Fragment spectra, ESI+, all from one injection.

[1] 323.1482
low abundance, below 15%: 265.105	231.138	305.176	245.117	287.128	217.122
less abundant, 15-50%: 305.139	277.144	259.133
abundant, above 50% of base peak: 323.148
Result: Tentative composition C17H23O6+. RT = 6.2 min.
Assigned peaks: m/z 217.122 C14H17O2+; m/z 231.138 C15H19O2+ loss of C2H4O4; m/z 245.117 C15H17O3+ loss of C2H6O3; m/z 259.133 C16H19O3+ loss of CH2O2 + H2O; m/z 277.144 C16H21O4+ loss of CH2O2; m/z 287.128 C17H19O4+ loss of 2 H2O; m/z 305.139 C17H21O5+ loss of H2O; m/z 323.148 C17H23O6+ (precursor)

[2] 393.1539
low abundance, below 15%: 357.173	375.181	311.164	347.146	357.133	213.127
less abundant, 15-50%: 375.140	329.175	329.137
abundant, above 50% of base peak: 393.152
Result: Losses from the precursor: 2 H2O to 357.133, CH2O2 + H2O to 329.137. No formula scored well. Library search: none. RT = 6.1 min

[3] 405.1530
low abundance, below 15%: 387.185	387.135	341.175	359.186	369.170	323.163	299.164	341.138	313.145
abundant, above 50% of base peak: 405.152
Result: Likely formula C19H26O8 ([M+Na]+, ion C19H26NaO8+). Another ion of the same compound would help confirm this. RT = 6.1 min.
Assigned peaks: m/z 313.145 C19H21O4+ loss of H5NaO4; m/z 405.152 C19H26NaO8+ (precursor)

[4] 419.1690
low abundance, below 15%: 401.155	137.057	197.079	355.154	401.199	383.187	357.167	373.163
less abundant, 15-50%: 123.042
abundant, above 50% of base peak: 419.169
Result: Tentative composition C22H27O8+. A better scan would help confirm this. RT = 6.3 min

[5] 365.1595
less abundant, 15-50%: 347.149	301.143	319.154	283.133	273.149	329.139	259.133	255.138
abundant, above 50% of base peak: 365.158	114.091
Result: Likely formula C19H24O7 ([M+H]+, ion C19H25O7+). RT = 5.8 min.
Assigned peaks: m/z 255.138 C17H19O2+; m/z 259.133 C16H19O3+; m/z 273.149 C17H21O3+ loss of C2H4O4; m/z 283.133 C18H19O3+ loss of CH6O4; m/z 301.143 C18H21O4+ loss of CH2O2 + H2O; m/z 319.154 C18H23O5+ loss of CH2O2; m/z 329.139 C19H21O5+ loss of 2 H2O; m/z 347.149 C19H23O6+ loss of H2O; m/z 365.158 C19H25O7+ (precursor)

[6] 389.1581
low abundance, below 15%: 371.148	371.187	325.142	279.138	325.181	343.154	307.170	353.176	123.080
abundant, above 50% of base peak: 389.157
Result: Losses from the precursor: H2O to 371.148, CH2O2 + H2O to 325.142. No formula scored well. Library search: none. RT = 6.2 min

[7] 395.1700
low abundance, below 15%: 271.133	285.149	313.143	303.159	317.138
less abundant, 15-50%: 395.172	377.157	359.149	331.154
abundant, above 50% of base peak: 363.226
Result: Likely formula C20H26O8 ([M+H]+, ion C20H27O8+). RT = 6.3 min

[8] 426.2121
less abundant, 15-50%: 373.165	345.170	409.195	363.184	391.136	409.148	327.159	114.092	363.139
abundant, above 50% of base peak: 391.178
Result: The ion is C21H32NO8+. RT = 6.0 min.
Assigned peaks: m/z 327.159 C20H23O4+ loss of CH9NO4; m/z 345.170 C20H25O5+ loss of CH7NO3; m/z 373.165 C21H25O6+ loss of 2 H2O + NH3

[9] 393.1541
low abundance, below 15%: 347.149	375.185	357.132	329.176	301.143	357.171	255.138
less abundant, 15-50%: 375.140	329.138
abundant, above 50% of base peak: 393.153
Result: Likely formula C20H24O8 ([M+H]+, ion C20H25O8+). RT = 5.9 min.
Assigned peaks: m/z 255.138 C17H19O2+; m/z 301.143 C18H21O4+ loss of C2H4O4; m/z 329.138 C19H21O5+ loss of CH2O2 + H2O; m/z 347.149 C19H23O6+ loss of CH2O2; m/z 357.132 C20H21O6+ loss of 2 H2O; m/z 393.153 C20H25O8+ (precursor)

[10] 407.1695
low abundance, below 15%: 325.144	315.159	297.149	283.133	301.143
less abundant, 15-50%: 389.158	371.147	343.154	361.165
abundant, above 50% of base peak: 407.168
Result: Likely formula C21H26O8 ([M+H]+, ion C21H27O8+). RT = 6.0 min.
Assigned peaks: m/z 283.133 C18H19O3+; m/z 297.149 C19H21O3+; m/z 301.143 C18H21O4+; m/z 315.159 C19H23O4+ loss of C2H4O4; m/z 325.144 C20H21O4+ loss of CH6O4; m/z 343.154 C20H23O5+ loss of CH2O2 + H2O; m/z 361.165 C20H25O6+ loss of CH2O2; m/z 407.168 C21H27O8+ (precursor)

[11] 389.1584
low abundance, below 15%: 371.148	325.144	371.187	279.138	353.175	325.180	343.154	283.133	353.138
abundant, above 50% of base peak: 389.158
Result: Tentative composition C21H25O7+. Another ion of the same compound would help confirm this. RT = 6.0 min.
Assigned peaks: m/z 279.138 C19H19O2+; m/z 283.133 C18H19O3+; m/z 325.144 C20H21O4+ loss of CH2O2 + H2O; m/z 343.154 C20H23O5+ loss of CH2O2; m/z 353.138 C21H21O5+ loss of 2 H2O; m/z 389.158 C21H25O7+ (precursor)

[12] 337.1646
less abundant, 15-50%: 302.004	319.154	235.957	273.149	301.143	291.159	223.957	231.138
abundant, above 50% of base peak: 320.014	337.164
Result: Likely formula C18H24O6 ([M+H]+, ion C18H25O6+). RT = 6.0 min.
Assigned peaks: m/z 231.138 C15H19O2+; m/z 273.149 C17H21O3+ loss of CH2O2 + H2O; m/z 291.159 C17H23O4+ loss of CH2O2; m/z 301.143 C18H21O4+ loss of 2 H2O; m/z 319.154 C18H23O5+ loss of H2O; m/z 337.164 C18H25O6+ (precursor)

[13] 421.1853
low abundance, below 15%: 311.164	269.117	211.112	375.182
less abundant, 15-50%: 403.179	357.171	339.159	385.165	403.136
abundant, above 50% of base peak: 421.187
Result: Likely formula C22H28O8 ([M+H]+, ion C22H29O8+). RT = 5.9 min.
Assigned peaks: m/z 211.112 C15H15O+; m/z 269.117 C17H17O3+; m/z 311.164 C20H23O3+; m/z 339.159 C21H23O4+ loss of CH6O4; m/z 357.171 C21H25O5+ loss of CH2O2 + H2O; m/z 385.165 C22H25O6+ loss of 2 H2O; m/z 421.187 C22H29O8+ (precursor)

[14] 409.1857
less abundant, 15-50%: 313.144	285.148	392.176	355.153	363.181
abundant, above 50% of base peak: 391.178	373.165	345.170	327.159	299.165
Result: Losses from the precursor: 2 H2O to 373.165, CH2O2 to 363.181, 3 H2O to 355.153, CH2O2 + H2O to 345.170. No formula scored well. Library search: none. RT = 6.1 min

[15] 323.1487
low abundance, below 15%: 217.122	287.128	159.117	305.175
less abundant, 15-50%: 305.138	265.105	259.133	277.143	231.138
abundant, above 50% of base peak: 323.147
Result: Likely formula C17H22O6 ([M+H]+, ion C17H23O6+). RT = 6.1 min.
Assigned peaks: m/z 159.117 C12H15+; m/z 217.122 C14H17O2+; m/z 231.138 C15H19O2+ loss of C2H4O4; m/z 259.133 C16H19O3+ loss of CH2O2 + H2O; m/z 277.143 C16H21O4+ loss of CH2O2; m/z 287.128 C17H19O4+ loss of 2 H2O; m/z 305.138 C17H21O5+ loss of H2O; m/z 323.147 C17H23O6+ (precursor)
Structure candidates for C17H22O6 [M+H]+, most likely first: CC1CC2OC(=O)C3(C)C2C(OC3(C)O)C2(C)C(=O)C3OC3C12 0.08; CC(C)(C)C12CC3OC(=O)C4(CCCC34C13COC(=O)C3O)O2 0.04; not listed 0.88

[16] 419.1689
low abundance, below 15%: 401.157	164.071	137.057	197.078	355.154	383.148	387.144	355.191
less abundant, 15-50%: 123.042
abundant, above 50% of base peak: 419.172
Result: Losses from the precursor: CH4O to 387.144, 2 H2O to 383.148, CH2O2 + H2O to 355.154. No formula scored well. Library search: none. RT = 5.9 min

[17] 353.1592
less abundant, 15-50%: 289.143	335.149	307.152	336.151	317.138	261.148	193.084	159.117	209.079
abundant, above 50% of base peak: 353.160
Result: Likely formula C18H24O7 ([M+H]+, ion C18H25O7+). RT = 6.4 min.
Assigned peaks: m/z 159.117 C12H15+; m/z 261.148 C16H21O3+ loss of C2H4O4; m/z 289.143 C17H21O4+ loss of CH2O2 + H2O; m/z 317.138 C18H21O5+ loss of 2 H2O; m/z 335.149 C18H23O6+ loss of H2O; m/z 353.160 C18H25O7+ (precursor)

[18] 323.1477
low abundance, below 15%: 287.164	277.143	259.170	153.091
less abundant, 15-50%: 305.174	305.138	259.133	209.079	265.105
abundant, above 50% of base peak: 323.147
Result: Losses from the precursor: H2O to 305.138, CH2O2 to 277.143. No formula scored well. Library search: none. RT = 6.4 min

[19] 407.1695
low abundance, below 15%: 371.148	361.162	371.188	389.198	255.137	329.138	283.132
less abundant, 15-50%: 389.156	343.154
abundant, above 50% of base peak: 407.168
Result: Likely formula C21H26O8 ([M+H]+, ion C21H27O8+). RT = 6.3 min.
Assigned peaks: m/z 255.137 C17H19O2+; m/z 283.132 C18H19O3+; m/z 329.138 C19H21O5+ loss of C2H6O3; m/z 343.154 C20H23O5+ loss of CH2O2 + H2O; m/z 371.148 C21H23O6+ loss of 2 H2O; m/z 407.168 C21H27O8+ (precursor)

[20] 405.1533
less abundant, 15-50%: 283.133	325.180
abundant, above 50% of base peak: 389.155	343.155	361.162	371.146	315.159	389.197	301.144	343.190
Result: Likely calcium adduct ion: CaC15H29N2O8+. RT = 6.2 min

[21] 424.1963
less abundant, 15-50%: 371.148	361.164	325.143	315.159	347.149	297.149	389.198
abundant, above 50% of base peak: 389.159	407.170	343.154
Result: Likely formula C21H26O8 ([M+NH4]+, ion C21H30NO8+). RT = 5.9 min.
Assigned peaks: m/z 297.149 C19H21O3+; m/z 315.159 C19H23O4+; m/z 325.143 C20H21O4+ loss of CH9NO4; m/z 343.154 C20H23O5+ loss of CH7NO3; m/z 347.149 C19H23O6+ loss of C2H7NO2; m/z 361.164 C20H25O6+ loss of CH5NO2; m/z 371.148 C21H23O6+ loss of 2 H2O + NH3; m/z 389.159 C21H25O7+ loss of H2O + NH3; m/z 407.170 C21H27O8+ loss of NH3

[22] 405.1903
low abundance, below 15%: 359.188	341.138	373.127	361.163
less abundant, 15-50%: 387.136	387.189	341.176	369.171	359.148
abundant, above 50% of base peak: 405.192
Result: Tentative composition C22H29O7+. RT = 6.1 min.
Assigned peaks: m/z 341.138 C20H21O5+ loss of C2H8O2; m/z 341.176 C21H25O4+ loss of CH2O2 + H2O; m/z 369.171 C22H25O5+ loss of 2 H2O; m/z 405.192 C22H29O7+ (precursor)

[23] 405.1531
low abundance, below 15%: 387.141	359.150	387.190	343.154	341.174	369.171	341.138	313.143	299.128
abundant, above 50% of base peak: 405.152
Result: Reads as metal adduct ion. RT = 5.7 min

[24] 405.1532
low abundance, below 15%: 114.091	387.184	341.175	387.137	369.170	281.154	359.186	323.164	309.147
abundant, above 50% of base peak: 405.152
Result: Reads as metal adduct ion. RT = 6.4 min

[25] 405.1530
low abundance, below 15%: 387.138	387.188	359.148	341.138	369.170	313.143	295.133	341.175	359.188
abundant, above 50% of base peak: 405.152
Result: Reads as metal adduct ion. RT = 5.8 min

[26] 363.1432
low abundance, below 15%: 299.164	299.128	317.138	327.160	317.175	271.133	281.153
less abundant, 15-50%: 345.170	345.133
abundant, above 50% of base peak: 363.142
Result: Losses from the precursor: H2O to 345.133, CH2O2 to 317.138, CH2O2 + H2O to 299.128. No formula scored well. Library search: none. RT = 5.9 min

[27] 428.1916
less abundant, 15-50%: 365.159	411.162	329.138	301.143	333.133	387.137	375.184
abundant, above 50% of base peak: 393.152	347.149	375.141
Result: Likely formula C20H26O9 ([M+NH4]+, ion C20H30NO9+). RT = 5.9 min.
Assigned peaks: m/z 301.143 C18H21O4+; m/z 329.138 C19H21O5+ loss of CH9NO4; m/z 333.133 C18H21O6+ loss of C2H9NO3; m/z 347.149 C19H23O6+ loss of CH7NO3; m/z 365.159 C19H25O7+ loss of CH5NO2

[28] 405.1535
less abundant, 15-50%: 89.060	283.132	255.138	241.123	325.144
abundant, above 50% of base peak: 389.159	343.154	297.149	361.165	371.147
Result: Likely calcium adduct ion: CaC15H29N2O8+. RT = 5.8 min

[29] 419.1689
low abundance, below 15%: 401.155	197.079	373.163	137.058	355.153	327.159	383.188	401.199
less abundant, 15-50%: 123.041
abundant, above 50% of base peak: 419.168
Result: Tentative composition C22H27O8+. A better scan would help confirm this. RT = 6.2 min.
Assigned peaks: m/z 327.159 C20H23O4+ loss of C2H4O4; m/z 373.163 C21H25O6+ loss of CH2O2; m/z 419.168 C22H27O8+ (precursor)

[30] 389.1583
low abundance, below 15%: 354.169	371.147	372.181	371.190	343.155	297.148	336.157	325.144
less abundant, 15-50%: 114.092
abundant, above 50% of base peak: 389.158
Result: Tentative composition C21H25O7+. Another ion of the same compound would help confirm this. RT = 5.9 min.
Assigned peaks: m/z 297.148 C19H21O3+ loss of C2H4O4; m/z 325.144 C20H21O4+ loss of CH2O2 + H2O; m/z 336.157 C18H24O6+•; m/z 343.155 C20H23O5+ loss of CH2O2; m/z 389.158 C21H25O7+ (precursor)

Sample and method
Source given for the study: environmental samples
Mass spectrometer: Q Exactive
This injection: extract: PPL solid-phase extraction, methanol eluate; material: seawater dissolved organic matter extract
Dataset: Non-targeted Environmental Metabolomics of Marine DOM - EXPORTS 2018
